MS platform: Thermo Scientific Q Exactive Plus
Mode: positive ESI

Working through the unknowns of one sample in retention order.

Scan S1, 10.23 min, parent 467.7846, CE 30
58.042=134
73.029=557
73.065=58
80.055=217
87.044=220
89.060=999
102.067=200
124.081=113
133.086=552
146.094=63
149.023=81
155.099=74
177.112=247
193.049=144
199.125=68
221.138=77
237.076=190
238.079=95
Low-mass fragments fit 133.086 C6H13O3+, 89.060 C4H9O2+, 73.029 C3H5O2+. Possible markers: 133.086 (polyethylene glycol unit), 89.060 (polyethylene glycol unit). The spectrum may be mixed.

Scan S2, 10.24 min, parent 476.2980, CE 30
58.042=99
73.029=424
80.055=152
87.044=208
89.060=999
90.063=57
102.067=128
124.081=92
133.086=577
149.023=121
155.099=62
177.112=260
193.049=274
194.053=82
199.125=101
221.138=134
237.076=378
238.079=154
Low-mass fragments fit 133.086 C6H13O3+, 89.060 C4H9O2+, 73.029 C3H5O2+. Possible markers: 133.086 (polyethylene glycol unit), 89.060 (polyethylene glycol unit). The spectrum may be mixed.

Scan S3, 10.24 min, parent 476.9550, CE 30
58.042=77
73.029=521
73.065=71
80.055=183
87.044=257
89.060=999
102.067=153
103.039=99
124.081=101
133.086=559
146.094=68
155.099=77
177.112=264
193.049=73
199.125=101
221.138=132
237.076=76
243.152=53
Low-mass fragments fit 133.086 C6H13O3+, 89.060 C4H9O2+, 73.029 C3H5O2+. Possible markers: 133.086 (polyethylene glycol unit), 89.060 (polyethylene glycol unit). The spectrum may be mixed.

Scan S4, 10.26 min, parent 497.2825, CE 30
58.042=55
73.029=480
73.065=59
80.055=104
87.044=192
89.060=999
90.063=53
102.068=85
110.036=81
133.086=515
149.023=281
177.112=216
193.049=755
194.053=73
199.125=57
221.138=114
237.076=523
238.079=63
Likely multiply charged ion. Another ion of the same compound would help confirm this. (p = 0.90) The spectrum may be mixed.

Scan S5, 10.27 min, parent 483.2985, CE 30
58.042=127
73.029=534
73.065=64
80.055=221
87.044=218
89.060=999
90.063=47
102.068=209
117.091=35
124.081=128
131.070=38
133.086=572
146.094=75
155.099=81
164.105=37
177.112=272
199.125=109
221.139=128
Low-mass fragments fit 133.086 C6H13O3+, 89.060 C4H9O2+, 73.029 C3H5O2+. Possible markers: 133.086 (polyethylene glycol unit), 89.060 (polyethylene glycol unit). The spectrum may be mixed.

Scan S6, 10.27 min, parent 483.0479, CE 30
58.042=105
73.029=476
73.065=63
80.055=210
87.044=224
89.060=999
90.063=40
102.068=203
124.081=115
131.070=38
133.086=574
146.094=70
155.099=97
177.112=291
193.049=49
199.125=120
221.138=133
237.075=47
Low-mass fragments fit 133.086 C6H13O3+, 89.060 C4H9O2+, 73.029 C3H5O2+. Possible markers: 133.086 (polyethylene glycol unit), 89.060 (polyethylene glycol unit). The spectrum may be mixed.

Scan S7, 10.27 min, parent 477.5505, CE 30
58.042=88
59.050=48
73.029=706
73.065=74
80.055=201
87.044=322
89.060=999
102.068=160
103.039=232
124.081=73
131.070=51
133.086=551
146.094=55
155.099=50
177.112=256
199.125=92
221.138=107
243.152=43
Low-mass fragments fit 133.086 C6H13O3+, 89.060 C4H9O2+, 73.029 C3H5O2+. Possible markers: 133.086 (polyethylene glycol unit), 89.060 (polyethylene glycol unit). The spectrum may be mixed.

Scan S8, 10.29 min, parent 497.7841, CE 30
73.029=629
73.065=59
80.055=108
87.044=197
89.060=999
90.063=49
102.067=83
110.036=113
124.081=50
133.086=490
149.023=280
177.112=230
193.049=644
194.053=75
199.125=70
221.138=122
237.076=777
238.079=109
Low-mass fragments fit 133.086 C6H13O3+, 89.060 C4H9O2+, 73.029 C3H5O2+. Possible markers: 133.086 (polyethylene glycol unit), 89.060 (polyethylene glycol unit). The spectrum may be mixed.

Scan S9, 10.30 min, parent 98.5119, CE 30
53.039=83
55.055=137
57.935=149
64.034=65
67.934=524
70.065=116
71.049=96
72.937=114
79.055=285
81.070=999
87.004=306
Not annotated.

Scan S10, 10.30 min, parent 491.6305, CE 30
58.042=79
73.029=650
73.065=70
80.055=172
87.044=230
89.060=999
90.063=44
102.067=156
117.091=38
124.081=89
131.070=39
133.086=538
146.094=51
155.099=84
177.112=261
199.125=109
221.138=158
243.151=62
Low-mass fragments fit 133.086 C6H13O3+, 89.060 C4H9O2+, 73.029 C3H5O2+. Possible markers: 133.086 (polyethylene glycol unit), 89.060 (polyethylene glycol unit). The spectrum may be mixed.

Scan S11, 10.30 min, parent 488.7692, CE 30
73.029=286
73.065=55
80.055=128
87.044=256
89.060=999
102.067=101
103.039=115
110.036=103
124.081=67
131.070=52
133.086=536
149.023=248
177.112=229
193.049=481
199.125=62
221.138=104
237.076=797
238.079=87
Low-mass fragments fit 133.086 C6H13O3+, 89.060 C4H9O2+, 73.029 C3H5O2+. Possible markers: 133.086 (polyethylene glycol unit), 89.060 (polyethylene glycol unit). The spectrum may be mixed.

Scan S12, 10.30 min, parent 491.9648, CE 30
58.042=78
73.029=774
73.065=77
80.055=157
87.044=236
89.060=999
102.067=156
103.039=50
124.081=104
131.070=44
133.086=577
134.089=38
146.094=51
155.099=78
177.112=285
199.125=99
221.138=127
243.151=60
Low-mass fragments fit 133.086 C6H13O3+, 89.060 C4H9O2+, 73.029 C3H5O2+. Possible markers: 133.086 (polyethylene glycol unit), 89.060 (polyethylene glycol unit). The spectrum may be mixed.

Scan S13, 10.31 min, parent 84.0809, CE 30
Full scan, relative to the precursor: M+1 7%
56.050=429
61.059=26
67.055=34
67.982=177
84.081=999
C5H10N+; most likely C5H9N as [M+H]+. No structure assigned. (p = 0.71).
Possible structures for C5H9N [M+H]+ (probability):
- 37% Pentanenitrile, CCCCC#N
- 6% 1,2,3,6-Tetrahydropyridine, C1=CCNCC1
- 5% 2-Methylbutyronitrile, CCC(C)C#N
- 52% other

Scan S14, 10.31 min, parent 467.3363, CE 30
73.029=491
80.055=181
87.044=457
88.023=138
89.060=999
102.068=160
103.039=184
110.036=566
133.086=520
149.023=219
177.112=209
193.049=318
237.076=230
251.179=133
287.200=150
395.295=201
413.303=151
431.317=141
Ion formula probably C27H47O6+. The call may need more than this one scan. (p = 0.63) The spectrum may be mixed.

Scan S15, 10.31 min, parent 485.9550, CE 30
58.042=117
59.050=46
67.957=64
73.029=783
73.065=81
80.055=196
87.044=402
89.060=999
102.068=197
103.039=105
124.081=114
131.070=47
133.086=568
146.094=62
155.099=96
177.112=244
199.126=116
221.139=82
Low-mass fragments fit 133.086 C6H13O3+, 89.060 C4H9O2+, 73.029 C3H5O2+. Possible markers: 133.086 (polyethylene glycol unit), 89.060 (polyethylene glycol unit). The spectrum may be mixed.
